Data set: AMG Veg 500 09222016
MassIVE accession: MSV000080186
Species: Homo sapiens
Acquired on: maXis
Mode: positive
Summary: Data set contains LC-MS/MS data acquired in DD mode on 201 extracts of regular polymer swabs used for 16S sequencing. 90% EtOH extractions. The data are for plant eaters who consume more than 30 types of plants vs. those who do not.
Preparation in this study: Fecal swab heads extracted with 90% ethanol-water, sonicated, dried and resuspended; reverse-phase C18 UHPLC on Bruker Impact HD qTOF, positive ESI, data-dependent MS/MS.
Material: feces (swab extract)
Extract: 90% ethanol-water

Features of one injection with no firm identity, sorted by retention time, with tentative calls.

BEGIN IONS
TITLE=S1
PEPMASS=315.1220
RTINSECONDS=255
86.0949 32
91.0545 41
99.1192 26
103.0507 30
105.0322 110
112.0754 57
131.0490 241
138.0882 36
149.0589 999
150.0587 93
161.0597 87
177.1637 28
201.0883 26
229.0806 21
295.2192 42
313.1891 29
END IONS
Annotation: [M+H]+ of C18H18O5; a weak lead is Diethylene glycol dibenzoate, O=C(OCCOCCOC(=O)c1ccccc1)c1ccccc1 or something close to it. A better scan would help confirm this. Confidence 0.52.
Annotated peaks: m/z 91.0545 C7H7+ | m/z 105.0322 C7H5O+ | m/z 131.0490 C9H7O+ | m/z 149.0589 C9H9O2+ | m/z 161.0597 C10H9O2+
Structure candidates for C18H18O5 [M+H]+, most likely first: Diethylene glycol dibenzoate, O=C(OCCOCCOC(=O)c1ccccc1)c1ccccc1 32% | something else 68%

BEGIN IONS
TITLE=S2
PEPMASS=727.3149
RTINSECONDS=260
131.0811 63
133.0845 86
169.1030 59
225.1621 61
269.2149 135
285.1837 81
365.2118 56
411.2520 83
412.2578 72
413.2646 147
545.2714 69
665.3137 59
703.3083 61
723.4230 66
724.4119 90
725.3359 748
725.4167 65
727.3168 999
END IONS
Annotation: By mass alone: 131.0811 C5H11N2O2+.

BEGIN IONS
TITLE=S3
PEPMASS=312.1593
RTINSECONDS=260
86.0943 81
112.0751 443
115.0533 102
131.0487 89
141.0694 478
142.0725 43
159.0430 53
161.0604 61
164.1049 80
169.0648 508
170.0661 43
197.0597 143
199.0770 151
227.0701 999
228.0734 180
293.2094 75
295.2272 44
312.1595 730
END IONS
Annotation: Likely formula C19H21NO3 ([M+H]+, ion C19H22NO3+). A better scan would help confirm this. Confidence 0.93.
Annotated peaks: m/z 112.0751 C6H10NO+ | m/z 115.0533 C9H7+ | m/z 131.0487 C9H7O+ | m/z 141.0694 C11H9+ | m/z 159.0430 C10H7O2+ | m/z 169.0648 C12H9O+ | m/z 312.1595 C19H22NO3+ precursor
Structure candidates for C19H21NO3 [M+H]+, most likely first: Piperettine, O=C(C=CC=CC=Cc1ccc2c(c1)OCO2)N1CCCCC1 47% | something else 53%

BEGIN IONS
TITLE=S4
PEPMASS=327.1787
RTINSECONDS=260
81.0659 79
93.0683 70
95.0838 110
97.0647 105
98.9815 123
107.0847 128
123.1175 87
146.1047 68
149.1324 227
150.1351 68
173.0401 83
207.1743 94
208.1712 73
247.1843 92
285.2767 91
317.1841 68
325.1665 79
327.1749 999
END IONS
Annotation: By mass alone: 107.0847 C8H11+, 97.0647 C6H9O+.

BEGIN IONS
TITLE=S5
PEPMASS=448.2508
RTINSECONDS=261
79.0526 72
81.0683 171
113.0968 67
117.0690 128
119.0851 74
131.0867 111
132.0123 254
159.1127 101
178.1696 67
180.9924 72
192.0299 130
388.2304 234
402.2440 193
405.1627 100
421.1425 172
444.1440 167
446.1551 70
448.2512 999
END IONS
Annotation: Mass differences fit CH2O2 to 402.2440. By mass alone: 119.0851 C9H11+, 117.0690 C9H9+.

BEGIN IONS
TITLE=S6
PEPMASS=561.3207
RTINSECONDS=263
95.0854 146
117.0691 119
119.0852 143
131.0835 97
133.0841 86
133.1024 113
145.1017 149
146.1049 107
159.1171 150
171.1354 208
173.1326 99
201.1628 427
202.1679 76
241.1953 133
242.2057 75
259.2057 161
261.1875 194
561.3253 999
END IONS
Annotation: By mass alone: 119.0852 C9H11+, 117.0691 C9H9+, 95.0854 C7H11+.

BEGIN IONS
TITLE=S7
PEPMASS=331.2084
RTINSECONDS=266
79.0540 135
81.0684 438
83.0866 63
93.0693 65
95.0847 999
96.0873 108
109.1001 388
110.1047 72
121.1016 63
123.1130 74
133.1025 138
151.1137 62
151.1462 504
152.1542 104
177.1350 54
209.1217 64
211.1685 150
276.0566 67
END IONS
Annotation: By mass alone: 109.1001 C8H13+, 95.0847 C7H11+, 93.0693 C7H9+, 79.0540 C6H7+.

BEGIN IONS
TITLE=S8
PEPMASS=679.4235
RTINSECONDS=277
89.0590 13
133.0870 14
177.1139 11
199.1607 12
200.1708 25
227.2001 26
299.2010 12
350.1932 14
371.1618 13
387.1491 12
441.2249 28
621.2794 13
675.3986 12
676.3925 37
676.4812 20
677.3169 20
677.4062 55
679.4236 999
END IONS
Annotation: Best ion formula, uncertain: C32H64NaO13+. Another ion of the same compound would help confirm this.

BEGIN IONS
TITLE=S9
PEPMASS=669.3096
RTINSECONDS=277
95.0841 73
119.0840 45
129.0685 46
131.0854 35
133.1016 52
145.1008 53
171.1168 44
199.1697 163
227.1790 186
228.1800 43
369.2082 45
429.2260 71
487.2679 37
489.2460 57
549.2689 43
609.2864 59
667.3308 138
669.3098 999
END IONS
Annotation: Best ion formula, uncertain: C31H50NaO14+. A better scan would help confirm this. Confidence 0.70.
Annotated peaks: m/z 95.0841 C7H11+ | m/z 119.0840 C9H11+ | m/z 129.0685 C10H9+ | m/z 131.0854 C10H11+ | m/z 145.1008 C11H13+ | m/z 171.1168 C13H15+ | m/z 227.1790 C17H23+ | m/z 487.2679 C28H39O7+ | m/z 669.3098 C31H50NaO14+ precursor

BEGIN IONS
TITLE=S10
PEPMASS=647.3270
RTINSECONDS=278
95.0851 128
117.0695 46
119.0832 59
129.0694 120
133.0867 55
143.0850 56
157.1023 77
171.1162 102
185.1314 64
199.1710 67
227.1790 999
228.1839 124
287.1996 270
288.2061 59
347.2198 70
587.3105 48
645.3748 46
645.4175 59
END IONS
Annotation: By mass alone: 171.1162 C13H15+, 143.0850 C11H11+, 129.0694 C10H9+, 95.0851 C7H11+. Candidate ion formulas, none certain: C31H51O14+ 0.43.

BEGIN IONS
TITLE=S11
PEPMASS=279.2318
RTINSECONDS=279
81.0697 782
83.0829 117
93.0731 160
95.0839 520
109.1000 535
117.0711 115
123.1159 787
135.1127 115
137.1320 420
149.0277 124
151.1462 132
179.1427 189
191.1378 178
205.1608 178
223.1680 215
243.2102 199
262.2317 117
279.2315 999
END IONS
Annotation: Ion formula C18H31O2+; adduct and structure open. Confidence 1.00.
Annotated peaks: m/z 81.0697 C6H9+ | m/z 109.1000 C8H13+ | m/z 123.1159 C9H15+ | m/z 137.1320 C10H17+ | m/z 179.1427 C12H19O+ | m/z 223.1680 C14H23O2+ (C4H8 lost) | m/z 243.2102 C18H27+ (2 H2O lost) | m/z 279.2315 C18H31O2+ precursor

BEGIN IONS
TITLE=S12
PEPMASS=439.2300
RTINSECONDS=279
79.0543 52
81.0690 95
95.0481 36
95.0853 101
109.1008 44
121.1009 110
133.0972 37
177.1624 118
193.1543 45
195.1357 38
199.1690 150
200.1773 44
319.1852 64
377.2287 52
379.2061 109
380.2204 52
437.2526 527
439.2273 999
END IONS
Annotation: Best ion formula, uncertain: C21H36NaO8+. Confidence 0.79.
Annotated peaks: m/z 79.0543 C6H7+ | m/z 81.0690 C6H9+ | m/z 95.0481 C6H7O+ | m/z 95.0853 C7H11+ | m/z 109.1008 C8H13+ | m/z 121.1009 C9H13+ | m/z 177.1624 C13H21+ | m/z 199.1690 C12H23O2+ | m/z 319.1852 C17H28NaO4+ | m/z 377.2287 C20H34NaO5+ (CH2O3 lost) | m/z 379.2061 C19H32NaO6+ (C2H4O2 lost) | m/z 439.2273 C21H36NaO8+ precursor

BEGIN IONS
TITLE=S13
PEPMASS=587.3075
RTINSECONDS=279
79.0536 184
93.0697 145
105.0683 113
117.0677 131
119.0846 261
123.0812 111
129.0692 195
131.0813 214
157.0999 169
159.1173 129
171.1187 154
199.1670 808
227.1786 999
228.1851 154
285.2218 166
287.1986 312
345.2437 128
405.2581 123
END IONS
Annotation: By mass alone: 157.0999 C12H13+, 131.0813 C5H11N2O2+, 129.0692 C10H9+, 119.0846 C9H11+, 93.0697 C7H9+, 79.0536 C6H7+.

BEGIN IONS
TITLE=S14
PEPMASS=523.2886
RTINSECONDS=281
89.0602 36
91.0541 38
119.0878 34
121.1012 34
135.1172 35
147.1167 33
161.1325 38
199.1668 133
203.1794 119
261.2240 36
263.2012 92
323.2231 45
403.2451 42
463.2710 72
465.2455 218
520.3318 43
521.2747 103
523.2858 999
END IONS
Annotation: Best ion formula, uncertain: C26H44NaO9+. A better scan would help confirm this.

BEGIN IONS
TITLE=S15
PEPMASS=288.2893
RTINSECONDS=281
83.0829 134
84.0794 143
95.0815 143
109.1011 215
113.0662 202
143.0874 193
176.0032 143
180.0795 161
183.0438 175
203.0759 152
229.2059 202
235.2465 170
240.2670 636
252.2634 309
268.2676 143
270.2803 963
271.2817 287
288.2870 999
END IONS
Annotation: Likely formula C17H37NO2 ([M+H]+, ion C17H38NO2+).

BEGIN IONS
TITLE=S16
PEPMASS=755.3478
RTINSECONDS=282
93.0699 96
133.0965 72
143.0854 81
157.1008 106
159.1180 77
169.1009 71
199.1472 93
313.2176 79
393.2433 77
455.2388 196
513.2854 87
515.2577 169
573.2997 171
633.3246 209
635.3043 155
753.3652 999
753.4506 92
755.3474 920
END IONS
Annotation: By mass alone: 169.1009 C13H13+, 157.1008 C12H13+, 143.0854 C11H11+, 133.0965 C5H13N2O2+, 93.0699 C7H9+.

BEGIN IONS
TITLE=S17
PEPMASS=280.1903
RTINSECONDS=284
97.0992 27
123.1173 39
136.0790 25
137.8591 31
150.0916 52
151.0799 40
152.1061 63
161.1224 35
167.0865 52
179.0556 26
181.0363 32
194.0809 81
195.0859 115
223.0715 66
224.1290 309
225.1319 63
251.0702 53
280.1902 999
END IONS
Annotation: Likely formula C16H25NO3 ([M+H]+, ion C16H26NO3+).

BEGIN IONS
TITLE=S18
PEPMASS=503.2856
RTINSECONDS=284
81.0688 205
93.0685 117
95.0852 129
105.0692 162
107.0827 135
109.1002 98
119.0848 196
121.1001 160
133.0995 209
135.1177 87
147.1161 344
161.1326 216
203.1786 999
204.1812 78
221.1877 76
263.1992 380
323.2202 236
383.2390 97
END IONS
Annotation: Best ion formula, uncertain: C25H43O10+. Another ion of the same compound would help confirm this. Confidence 0.77.
Annotated peaks: m/z 81.0688 C6H9+ | m/z 93.0685 C7H9+ | m/z 95.0852 C7H11+ | m/z 105.0692 C8H9+ | m/z 109.1002 C8H13+ | m/z 119.0848 C9H11+ | m/z 121.1001 C9H13+ | m/z 133.0995 C10H13+ | m/z 147.1161 C11H15+ | m/z 161.1326 C12H17+ | m/z 203.1786 C15H23+ | m/z 263.1992 C17H27O2+ | m/z 323.2202 C19H31O4+

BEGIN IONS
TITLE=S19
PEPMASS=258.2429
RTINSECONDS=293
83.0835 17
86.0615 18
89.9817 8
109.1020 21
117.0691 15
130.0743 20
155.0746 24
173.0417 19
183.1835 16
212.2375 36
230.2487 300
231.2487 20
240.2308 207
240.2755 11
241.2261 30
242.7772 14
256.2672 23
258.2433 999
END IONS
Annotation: Mass differences fit H2O to 240.2308, CH2O2 to 212.2375.

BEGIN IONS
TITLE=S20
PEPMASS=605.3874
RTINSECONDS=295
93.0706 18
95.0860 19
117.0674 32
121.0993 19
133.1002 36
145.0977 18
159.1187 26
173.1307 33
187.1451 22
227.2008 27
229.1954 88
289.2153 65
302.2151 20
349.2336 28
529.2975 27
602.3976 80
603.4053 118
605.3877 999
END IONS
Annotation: By mass alone: 133.1002 C10H13+.

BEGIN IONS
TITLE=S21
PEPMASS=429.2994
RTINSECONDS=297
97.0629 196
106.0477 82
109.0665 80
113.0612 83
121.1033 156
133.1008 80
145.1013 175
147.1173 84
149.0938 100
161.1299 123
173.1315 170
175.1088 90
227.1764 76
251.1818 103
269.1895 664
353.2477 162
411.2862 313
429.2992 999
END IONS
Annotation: Ion formula C27H41O4+; adduct and structure open.

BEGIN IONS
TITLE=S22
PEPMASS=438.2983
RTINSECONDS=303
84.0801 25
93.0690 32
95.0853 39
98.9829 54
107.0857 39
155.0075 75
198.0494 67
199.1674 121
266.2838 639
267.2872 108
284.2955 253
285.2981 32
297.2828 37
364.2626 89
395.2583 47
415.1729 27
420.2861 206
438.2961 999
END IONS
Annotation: A weak lead: LPE O-16:1, C21H44NO6P, [M+H]+. Confidence 0.55.
Annotated peaks: m/z 93.0690 C7H9+ | m/z 95.0853 C7H11+ | m/z 98.9829 H4O4P+ | m/z 107.0857 C8H11+ | m/z 199.1674 C12H23O2+ | m/z 266.2838 C18H36N+ | m/z 420.2861 C21H43NO5P+ (H2O lost) | m/z 438.2961 C21H45NO6P+ precursor

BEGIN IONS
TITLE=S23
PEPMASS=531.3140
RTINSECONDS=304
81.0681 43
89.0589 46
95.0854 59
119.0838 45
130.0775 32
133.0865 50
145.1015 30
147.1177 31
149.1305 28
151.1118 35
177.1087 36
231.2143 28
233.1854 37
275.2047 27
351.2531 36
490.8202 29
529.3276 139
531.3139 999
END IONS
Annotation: By mass alone: 95.0854 C7H11+, 89.0589 C4H9O2+. Commonly read as 89.0589 (polyethylene glycol unit), though other structures fit.

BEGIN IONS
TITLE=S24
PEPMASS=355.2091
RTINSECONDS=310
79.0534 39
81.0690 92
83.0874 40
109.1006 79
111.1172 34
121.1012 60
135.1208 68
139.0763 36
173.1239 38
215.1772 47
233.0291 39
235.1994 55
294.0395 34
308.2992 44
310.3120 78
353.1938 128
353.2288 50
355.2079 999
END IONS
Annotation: By mass alone: 121.1012 C9H13+, 109.1006 C8H13+, 81.0690 C6H9+, 79.0534 C6H7+.

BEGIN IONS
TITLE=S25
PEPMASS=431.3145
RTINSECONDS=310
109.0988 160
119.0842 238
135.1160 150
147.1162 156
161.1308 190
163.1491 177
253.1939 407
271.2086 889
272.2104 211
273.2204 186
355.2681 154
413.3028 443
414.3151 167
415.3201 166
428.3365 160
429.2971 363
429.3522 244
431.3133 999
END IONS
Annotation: Ion formula C27H43O4+; adduct and structure open.
